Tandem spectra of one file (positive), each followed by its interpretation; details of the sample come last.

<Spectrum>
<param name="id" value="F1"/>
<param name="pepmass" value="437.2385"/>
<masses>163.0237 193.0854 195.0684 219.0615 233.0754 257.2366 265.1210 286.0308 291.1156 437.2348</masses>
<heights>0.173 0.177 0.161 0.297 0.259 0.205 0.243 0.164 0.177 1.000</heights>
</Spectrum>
Best ion formula, uncertain: C18H38NaO10+. Another ion of the same compound would help confirm this. RT = 156 s

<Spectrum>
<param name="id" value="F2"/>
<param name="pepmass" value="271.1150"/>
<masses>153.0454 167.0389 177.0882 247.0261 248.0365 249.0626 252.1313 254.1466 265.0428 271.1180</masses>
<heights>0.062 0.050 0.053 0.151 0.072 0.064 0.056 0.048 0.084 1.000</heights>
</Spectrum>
Ion formula C11H20NaO6+; adduct and structure open. Another ion of the same compound would help confirm this. RT = 157 s

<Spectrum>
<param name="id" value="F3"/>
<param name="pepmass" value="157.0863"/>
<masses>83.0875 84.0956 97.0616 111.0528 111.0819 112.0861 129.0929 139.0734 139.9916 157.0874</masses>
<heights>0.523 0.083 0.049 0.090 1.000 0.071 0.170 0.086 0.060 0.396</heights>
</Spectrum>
Ion formula C8H13O3+; adduct and structure open. This scan alone may not settle the call. Confidence 0.96. RT = 158 s.
Candidates, with the chance of each: Suberic acid, O=C(O)CCCCCCC(=O)O as [M+H-H2O]+ (0.12); 3,3,5-trimethyloxane-2,6-dione, CC1CC(C)(C)C(=O)OC1=O as [M+H]+ (0.06); 3,3,5,5-tetramethyloxolane-2,4-dione, CC1(C)OC(=O)C(C)(C)C1=O as [M+H]+ (0.04); none of these (0.78)
Fragment ions: 111.0819 C7H11O+; 139.0734 C8H11O2+; 157.0874 C8H13O3+ precursor

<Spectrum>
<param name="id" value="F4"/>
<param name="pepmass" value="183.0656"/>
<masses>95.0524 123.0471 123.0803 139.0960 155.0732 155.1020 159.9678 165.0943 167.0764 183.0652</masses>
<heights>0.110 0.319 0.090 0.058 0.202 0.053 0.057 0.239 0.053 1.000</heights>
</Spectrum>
Best ion formula, uncertain: C9H11O4+. This scan alone may not settle the call. RT = 158 s

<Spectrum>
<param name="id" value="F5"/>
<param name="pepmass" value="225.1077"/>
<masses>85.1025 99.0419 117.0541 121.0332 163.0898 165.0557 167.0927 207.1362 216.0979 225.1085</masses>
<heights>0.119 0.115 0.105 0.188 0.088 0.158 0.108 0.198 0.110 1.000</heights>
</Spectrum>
Small ions: 117.0541 C5H9O3+, 85.1025 C6H13+. RT = 158 s

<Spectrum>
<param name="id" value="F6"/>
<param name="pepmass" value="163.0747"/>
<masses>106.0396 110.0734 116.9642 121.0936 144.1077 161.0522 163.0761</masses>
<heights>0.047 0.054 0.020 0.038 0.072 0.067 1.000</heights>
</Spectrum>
Ion formula C10H11O2+; adduct and structure open. This scan alone may not settle the call. RT = 160 s

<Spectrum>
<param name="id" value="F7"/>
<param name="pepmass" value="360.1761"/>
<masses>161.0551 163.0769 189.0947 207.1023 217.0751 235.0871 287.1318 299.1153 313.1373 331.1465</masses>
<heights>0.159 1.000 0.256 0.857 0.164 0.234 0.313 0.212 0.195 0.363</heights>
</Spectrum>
Ion formula C20H26NO5+; adduct and structure open. Class: Benzene and substituted derivatives. This scan alone may not settle the call. Confidence 0.90. RT = 161 s.
Fragment ions: 163.0769 C10H11O2+; 207.1023 C12H15O3+

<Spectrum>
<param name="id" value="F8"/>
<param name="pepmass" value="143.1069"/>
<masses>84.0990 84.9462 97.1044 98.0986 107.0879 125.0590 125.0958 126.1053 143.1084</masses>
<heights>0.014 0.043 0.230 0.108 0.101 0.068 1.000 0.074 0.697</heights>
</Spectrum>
Likely formula C8H14O2 ([M+H]+, ion C8H15O2+). This scan alone may not settle the call. Confidence 0.91. RT = 161 s.
Candidates for C8H14O2 [M+H]+, with the chance of each: gamma-Octanolactone, CCCCC1CCC(=O)O1 (0.09); CCCC1CCCC(=O)O1 (0.04); none of these (0.87)
Fragment ions: 125.0958 C8H13O+; 143.1084 C8H15O2+ precursor

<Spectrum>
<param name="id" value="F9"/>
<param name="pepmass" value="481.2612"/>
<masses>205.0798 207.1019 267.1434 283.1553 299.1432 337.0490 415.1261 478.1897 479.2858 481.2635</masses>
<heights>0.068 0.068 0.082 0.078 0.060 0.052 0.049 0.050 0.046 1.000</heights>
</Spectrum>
Ion formula C20H42NaO11+; adduct and structure open. Another ion of the same compound would help confirm this. RT = 161 s

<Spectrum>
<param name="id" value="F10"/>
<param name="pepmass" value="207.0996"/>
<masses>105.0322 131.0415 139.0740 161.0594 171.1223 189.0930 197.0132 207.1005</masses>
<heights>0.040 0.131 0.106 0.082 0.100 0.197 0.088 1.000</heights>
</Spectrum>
Best ion formula, uncertain: C10H16NaO3+. Another ion of the same compound would help confirm this. RT = 162 s

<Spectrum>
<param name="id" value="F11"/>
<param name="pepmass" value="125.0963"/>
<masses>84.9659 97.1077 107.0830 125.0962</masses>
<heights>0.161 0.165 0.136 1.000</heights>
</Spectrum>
Ion formula C8H13O+; adduct and structure open. This scan alone may not settle the call. RT = 162 s

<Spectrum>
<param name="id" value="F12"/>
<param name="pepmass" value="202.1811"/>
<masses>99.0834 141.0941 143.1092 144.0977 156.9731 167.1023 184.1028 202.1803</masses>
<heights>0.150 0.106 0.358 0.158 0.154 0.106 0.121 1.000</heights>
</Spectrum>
Ion formula C11H24NO2+; adduct and structure open. This scan alone may not settle the call. RT = 164 s

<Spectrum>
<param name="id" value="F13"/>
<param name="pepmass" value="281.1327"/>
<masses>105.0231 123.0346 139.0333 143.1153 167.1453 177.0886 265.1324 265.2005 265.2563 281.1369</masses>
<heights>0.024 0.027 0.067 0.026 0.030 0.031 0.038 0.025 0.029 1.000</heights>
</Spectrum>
No annotation. RT = 165 s

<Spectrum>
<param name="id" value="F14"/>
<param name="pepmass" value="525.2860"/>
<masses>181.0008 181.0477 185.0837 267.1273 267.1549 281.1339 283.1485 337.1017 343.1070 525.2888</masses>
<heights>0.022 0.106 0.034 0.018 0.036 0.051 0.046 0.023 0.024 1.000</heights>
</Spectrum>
Best ion formula, uncertain: C22H46NaO12+. Another ion of the same compound would help confirm this. RT = 165 s

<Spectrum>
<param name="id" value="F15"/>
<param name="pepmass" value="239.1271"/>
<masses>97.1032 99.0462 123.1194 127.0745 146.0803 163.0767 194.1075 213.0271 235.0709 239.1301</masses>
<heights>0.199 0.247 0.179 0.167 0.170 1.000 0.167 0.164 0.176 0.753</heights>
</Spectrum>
Ion formula C13H19O4+; adduct and structure open. This scan alone may not settle the call. RT = 167 s

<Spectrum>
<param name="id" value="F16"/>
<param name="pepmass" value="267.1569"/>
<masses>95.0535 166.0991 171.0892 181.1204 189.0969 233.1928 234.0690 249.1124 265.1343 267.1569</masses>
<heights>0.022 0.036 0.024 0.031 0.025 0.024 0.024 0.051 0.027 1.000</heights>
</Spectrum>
Best ion formula, uncertain: C13H24NaO4+. This scan alone may not settle the call. RT = 168 s

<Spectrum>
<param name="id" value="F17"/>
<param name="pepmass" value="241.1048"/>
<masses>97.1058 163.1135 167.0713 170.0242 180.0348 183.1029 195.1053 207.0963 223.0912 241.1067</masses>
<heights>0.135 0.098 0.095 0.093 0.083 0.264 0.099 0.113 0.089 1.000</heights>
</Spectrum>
Ion formula C10H18NaO5+; adduct and structure open. Another ion of the same compound would help confirm this. RT = 170 s

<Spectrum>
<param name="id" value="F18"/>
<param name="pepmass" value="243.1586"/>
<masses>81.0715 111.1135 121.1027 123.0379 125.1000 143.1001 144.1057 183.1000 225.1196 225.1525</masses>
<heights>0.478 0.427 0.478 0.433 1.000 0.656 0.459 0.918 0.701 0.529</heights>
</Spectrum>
Small ions: 121.1027 C9H13+, 81.0715 C6H9+. RT = 170 s

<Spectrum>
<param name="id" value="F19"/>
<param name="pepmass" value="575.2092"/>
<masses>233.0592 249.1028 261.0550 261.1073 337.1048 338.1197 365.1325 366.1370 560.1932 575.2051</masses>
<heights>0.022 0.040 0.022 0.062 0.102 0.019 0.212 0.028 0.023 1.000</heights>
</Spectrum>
Best ion formula, uncertain: C27H36NaO12+. This scan alone may not settle the call. Confidence 0.79. RT = 171 s.
Fragment ions: 261.1073 C13H18NaO4+; 337.1048 C18H18NaO5+; 365.1325 C20H22NaO5+; 575.2051 C27H36NaO12+ precursor

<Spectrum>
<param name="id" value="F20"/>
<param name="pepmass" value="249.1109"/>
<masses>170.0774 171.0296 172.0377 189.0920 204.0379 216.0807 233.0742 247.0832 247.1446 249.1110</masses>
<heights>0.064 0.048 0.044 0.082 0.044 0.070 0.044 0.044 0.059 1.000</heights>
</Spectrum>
Best ion formula, uncertain: C14H17O4+. RT = 172 s

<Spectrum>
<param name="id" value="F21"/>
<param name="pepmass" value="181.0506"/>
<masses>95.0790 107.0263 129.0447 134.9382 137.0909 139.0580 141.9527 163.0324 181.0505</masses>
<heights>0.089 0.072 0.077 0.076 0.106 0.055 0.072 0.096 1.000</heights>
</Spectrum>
Best ion formula, uncertain: C9H9O4+. This scan alone may not settle the call. RT = 173 s

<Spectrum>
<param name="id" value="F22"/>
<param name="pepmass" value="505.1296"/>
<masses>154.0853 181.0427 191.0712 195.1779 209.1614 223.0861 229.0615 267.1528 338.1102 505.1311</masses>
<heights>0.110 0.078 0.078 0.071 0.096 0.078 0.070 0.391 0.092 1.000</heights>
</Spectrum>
Ion formula C22H26NaO12+; adduct and structure open. Another ion of the same compound would help confirm this. RT = 173 s

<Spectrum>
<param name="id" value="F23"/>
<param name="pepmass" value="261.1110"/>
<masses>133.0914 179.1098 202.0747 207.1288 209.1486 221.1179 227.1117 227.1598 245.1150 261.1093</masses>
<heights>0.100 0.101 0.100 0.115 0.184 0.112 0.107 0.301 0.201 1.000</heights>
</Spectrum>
Ion formula C13H18NaO4+; adduct and structure open. Another ion of the same compound would help confirm this. RT = 177 s

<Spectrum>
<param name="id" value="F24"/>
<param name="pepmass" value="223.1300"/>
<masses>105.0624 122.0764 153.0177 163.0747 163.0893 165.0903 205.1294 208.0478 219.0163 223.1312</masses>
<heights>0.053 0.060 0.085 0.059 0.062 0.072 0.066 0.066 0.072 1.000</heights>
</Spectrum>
Best ion formula, uncertain: C13H19O3+. This scan alone may not settle the call. RT = 177 s

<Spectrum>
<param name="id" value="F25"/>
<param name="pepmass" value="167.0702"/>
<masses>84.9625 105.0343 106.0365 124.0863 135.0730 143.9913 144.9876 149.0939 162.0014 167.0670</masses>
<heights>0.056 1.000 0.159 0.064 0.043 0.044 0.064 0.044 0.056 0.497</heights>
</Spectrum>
[M+H]+ of C9H10O3; best candidate, uncertain: 2-Hydroxyethyl benzoate, O=C(OCCO)c1ccccc1. This scan alone may not settle the call. Confidence 0.60. RT = 178 s.
Candidates for C9H10O3 [M+H]+, with the chance of each: 2-Hydroxyethyl benzoate, O=C(OCCO)c1ccccc1 (0.60); 2-phenyl-1,3-dioxolan-2-ol, OC1(c2ccccc2)OCCO1 (0.03); none of these (0.37)
Fragment ions: 105.0343 C7H5O+

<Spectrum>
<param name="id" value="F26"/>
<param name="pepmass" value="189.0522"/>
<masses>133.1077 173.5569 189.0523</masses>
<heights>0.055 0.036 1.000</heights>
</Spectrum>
Ion formula C9H10NaO3+; adduct and structure open. Another ion of the same compound would help confirm this. RT = 178 s

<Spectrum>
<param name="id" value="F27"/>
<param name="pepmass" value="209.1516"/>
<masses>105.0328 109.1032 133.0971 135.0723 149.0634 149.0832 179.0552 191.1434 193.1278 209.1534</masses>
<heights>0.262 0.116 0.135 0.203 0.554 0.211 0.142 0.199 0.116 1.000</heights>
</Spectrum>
Best ion formula, uncertain: C13H21O2+. This scan alone may not settle the call. RT = 179 s

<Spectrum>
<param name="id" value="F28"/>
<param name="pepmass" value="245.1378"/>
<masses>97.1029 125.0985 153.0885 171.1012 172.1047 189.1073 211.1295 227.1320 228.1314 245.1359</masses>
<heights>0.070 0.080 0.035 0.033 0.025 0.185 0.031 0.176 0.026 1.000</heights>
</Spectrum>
Best ion formula, uncertain: C12H21O5+. This scan alone may not settle the call. RT = 179 s

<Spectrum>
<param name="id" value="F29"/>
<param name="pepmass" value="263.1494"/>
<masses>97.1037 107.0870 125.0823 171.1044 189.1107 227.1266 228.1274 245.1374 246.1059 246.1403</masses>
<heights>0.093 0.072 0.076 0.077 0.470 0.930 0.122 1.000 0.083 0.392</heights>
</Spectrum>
Likely formula C12H22O6 ([M+H]+, ion C12H23O6+). This scan alone may not settle the call. Confidence 0.70. RT = 180 s.
Fragment ions: 107.0870 C8H11+; 189.1107 C9H17O4+; 227.1266 C12H19O4+; 245.1374 C12H21O5+

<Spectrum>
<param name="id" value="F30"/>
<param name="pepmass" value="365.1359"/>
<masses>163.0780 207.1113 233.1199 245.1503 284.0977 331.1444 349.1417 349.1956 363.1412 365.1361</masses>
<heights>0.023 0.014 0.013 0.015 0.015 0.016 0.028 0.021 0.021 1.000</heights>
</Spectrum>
Ion formula C20H22NaO5+; adduct and structure open. Another ion of the same compound would help confirm this. RT = 180 s

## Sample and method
Source given for the study: environmental samples
MS platform: maXis
This injection: setting: temperate forest facility; treatment: cadaver decomposition; method: reverse phase C18, positive ESI, maXis II; material: soil swab near human cadaver
Study: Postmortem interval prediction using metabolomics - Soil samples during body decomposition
